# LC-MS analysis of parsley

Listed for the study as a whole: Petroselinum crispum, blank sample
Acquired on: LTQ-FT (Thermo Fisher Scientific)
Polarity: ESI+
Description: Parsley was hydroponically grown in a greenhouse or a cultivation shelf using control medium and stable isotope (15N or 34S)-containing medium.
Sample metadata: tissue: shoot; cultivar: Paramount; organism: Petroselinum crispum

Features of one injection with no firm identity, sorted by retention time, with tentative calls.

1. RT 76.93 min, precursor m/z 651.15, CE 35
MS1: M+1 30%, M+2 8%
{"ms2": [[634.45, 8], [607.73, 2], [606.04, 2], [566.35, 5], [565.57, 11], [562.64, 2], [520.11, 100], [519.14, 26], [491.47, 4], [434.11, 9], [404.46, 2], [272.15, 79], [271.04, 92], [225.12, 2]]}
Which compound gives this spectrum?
Composition C29H31O17+; not identified further. This scan alone may not settle the call.

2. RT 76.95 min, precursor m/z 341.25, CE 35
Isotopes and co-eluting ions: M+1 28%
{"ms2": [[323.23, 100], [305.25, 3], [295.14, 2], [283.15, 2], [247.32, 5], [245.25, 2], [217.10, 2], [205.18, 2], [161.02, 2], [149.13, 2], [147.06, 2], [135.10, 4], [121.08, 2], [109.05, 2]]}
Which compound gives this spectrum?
Best ion formula, uncertain: C20H37O2S+. This scan alone may not settle the call.

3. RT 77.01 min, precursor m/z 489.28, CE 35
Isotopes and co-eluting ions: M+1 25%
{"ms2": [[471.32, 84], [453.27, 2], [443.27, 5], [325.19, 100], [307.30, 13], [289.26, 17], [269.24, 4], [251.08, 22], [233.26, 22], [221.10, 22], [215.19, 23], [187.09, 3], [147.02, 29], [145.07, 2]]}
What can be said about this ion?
Best ion formula, uncertain: C28H41O7+. This scan alone may not settle the call.

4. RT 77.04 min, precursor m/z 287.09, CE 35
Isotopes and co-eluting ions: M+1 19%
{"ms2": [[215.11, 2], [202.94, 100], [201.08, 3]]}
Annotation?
Composition C16H15O5+; not identified further. This scan alone may not settle the call.

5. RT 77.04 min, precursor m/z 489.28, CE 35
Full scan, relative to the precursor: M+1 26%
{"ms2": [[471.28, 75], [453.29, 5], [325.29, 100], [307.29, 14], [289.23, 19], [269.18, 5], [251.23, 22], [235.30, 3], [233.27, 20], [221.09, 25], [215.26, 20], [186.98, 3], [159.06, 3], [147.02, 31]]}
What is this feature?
Best ion formula, uncertain: C28H41O7+. This scan alone may not settle the call.

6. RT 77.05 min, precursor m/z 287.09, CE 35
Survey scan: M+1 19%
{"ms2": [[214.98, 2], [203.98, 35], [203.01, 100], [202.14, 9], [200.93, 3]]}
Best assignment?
Composition C16H15O5+; not identified further. This scan alone may not settle the call.

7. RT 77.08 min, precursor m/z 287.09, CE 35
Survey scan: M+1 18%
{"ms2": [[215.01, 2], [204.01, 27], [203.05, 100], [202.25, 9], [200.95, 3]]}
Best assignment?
Composition C16H15O5+; not identified further. This scan alone may not settle the call.

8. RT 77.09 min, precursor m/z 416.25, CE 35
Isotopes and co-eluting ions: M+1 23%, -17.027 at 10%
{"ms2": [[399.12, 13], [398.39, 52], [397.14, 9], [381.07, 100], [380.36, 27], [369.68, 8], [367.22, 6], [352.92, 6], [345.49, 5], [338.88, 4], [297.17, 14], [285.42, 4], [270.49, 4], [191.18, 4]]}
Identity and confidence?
Best ion formula, uncertain: C17H38NO10+. This spectrum alone may not be enough to confirm it.

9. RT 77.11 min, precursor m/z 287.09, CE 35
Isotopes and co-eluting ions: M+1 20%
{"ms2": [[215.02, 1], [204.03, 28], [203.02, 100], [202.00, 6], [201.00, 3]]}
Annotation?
Composition C16H15O5+; not identified further. This scan alone may not settle the call.

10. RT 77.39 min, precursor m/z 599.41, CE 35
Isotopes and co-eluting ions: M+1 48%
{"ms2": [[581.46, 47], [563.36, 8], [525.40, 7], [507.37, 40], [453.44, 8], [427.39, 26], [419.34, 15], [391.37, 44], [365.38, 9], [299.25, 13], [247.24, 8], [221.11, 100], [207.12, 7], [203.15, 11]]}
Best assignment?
Best ion formula, uncertain: C40H55O4+. This spectrum alone may not be enough to confirm it.

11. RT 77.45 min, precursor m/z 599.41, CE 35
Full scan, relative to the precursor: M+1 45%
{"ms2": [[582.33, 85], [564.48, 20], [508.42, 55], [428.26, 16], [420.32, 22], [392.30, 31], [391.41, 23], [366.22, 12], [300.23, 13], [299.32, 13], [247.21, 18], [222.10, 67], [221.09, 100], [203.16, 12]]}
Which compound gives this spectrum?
Best ion formula, uncertain: C40H55O4+. This spectrum alone may not be enough to confirm it.

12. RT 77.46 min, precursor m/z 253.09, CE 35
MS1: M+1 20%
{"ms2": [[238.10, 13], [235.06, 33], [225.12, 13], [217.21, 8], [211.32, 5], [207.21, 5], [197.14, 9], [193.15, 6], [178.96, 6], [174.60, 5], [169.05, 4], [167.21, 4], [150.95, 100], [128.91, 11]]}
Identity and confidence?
Best ion formula, uncertain: C16H13O3+. This scan alone may not settle the call.

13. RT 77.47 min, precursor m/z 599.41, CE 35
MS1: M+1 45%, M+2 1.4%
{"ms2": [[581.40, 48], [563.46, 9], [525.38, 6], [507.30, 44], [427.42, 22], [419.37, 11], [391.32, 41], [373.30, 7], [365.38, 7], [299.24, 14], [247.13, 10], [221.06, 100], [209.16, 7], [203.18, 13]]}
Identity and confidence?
Best ion formula, uncertain: C40H55O4+. This spectrum alone may not be enough to confirm it.

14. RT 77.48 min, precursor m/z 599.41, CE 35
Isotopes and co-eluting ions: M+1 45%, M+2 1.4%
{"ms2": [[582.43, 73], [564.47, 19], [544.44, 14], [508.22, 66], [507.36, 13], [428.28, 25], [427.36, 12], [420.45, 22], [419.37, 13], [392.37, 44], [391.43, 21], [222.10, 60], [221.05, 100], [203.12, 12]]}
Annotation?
Best ion formula, uncertain: C40H55O4+. This spectrum alone may not be enough to confirm it.

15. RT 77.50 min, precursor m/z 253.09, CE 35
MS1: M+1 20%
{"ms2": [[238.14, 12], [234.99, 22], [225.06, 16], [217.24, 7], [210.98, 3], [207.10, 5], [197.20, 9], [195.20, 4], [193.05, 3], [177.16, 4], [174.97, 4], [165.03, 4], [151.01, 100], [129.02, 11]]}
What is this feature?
Best ion formula, uncertain: C16H13O3+. This scan alone may not settle the call.

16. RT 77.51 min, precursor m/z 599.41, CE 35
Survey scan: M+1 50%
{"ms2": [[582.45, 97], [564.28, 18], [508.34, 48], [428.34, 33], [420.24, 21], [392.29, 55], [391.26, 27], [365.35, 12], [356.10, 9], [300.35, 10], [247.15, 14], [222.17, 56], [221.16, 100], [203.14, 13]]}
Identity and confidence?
Best ion formula, uncertain: C40H55O4+. This spectrum alone may not be enough to confirm it.

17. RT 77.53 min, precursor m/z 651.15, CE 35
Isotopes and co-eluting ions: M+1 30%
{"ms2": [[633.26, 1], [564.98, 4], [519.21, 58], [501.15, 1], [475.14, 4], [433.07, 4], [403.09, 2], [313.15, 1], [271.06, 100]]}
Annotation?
Best ion formula, uncertain: C29H31O17+. This spectrum alone may not be enough to confirm it.

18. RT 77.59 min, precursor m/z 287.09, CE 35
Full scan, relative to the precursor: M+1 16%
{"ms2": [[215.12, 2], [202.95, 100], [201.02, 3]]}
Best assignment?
Best ion formula, uncertain: C16H15O5+. This scan alone may not settle the call.

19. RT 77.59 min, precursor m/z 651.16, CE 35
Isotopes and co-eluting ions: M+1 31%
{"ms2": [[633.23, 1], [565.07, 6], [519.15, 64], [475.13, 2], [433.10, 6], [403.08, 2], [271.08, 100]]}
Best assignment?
Best ion formula, uncertain: C29H31O17+. This spectrum alone may not be enough to confirm it.

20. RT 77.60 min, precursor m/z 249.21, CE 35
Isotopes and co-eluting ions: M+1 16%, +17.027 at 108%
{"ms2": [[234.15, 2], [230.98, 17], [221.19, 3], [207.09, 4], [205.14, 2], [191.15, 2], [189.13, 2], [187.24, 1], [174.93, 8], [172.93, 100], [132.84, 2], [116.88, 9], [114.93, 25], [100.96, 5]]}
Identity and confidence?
Best ion formula, uncertain: C13H29O4+. This spectrum alone may not be enough to confirm it.

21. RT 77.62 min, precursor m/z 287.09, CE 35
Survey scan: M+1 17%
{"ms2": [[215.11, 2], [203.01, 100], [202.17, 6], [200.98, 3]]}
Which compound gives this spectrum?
Best ion formula, uncertain: C16H15O5+. This scan alone may not settle the call.

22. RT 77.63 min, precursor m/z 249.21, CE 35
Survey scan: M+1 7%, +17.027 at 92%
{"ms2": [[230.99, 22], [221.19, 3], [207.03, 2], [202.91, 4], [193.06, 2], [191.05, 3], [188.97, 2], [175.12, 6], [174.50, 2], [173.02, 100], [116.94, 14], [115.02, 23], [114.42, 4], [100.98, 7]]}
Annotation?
Best ion formula, uncertain: C13H29O4+. This spectrum alone may not be enough to confirm it.

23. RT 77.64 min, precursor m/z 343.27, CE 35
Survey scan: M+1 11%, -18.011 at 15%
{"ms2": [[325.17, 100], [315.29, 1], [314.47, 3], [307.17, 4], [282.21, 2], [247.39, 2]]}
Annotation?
Best ion formula, uncertain: C20H39O2S+. This spectrum alone may not be enough to confirm it.

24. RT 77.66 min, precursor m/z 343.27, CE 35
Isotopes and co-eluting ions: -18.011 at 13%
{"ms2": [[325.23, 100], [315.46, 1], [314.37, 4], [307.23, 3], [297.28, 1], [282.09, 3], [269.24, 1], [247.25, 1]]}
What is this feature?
Best ion formula, uncertain: C20H39O2S+. This spectrum alone may not be enough to confirm it.

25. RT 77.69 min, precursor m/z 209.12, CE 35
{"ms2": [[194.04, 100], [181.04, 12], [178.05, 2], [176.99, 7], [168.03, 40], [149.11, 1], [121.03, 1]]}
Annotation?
Composition C12H17O3+; not identified further. This scan alone may not settle the call.

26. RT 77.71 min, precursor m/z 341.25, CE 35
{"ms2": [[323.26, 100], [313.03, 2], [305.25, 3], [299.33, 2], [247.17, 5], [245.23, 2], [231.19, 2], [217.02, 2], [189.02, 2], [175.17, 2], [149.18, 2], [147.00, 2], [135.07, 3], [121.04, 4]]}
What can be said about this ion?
Best ion formula, uncertain: C20H37O2S+. This scan alone may not settle the call.

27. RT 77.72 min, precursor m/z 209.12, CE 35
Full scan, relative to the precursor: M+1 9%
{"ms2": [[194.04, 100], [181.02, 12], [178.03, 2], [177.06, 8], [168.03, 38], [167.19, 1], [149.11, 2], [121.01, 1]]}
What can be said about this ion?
Composition C12H17O3+; not identified further. This scan alone may not settle the call.

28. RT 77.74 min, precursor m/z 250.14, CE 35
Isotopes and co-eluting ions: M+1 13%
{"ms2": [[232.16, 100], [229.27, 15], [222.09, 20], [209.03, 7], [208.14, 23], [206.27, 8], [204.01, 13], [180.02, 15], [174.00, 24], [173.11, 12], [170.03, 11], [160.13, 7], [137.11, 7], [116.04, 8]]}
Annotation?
Best ion formula, uncertain: C14H20NO3+. Another ion of the same compound would help confirm this.

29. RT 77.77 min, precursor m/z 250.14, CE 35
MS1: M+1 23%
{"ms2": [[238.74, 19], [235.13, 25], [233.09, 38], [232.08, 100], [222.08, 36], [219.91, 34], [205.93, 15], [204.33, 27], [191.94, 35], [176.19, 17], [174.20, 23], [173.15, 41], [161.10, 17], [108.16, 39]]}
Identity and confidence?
Best ion formula, uncertain: C14H20NO3+. Another ion of the same compound would help confirm this.
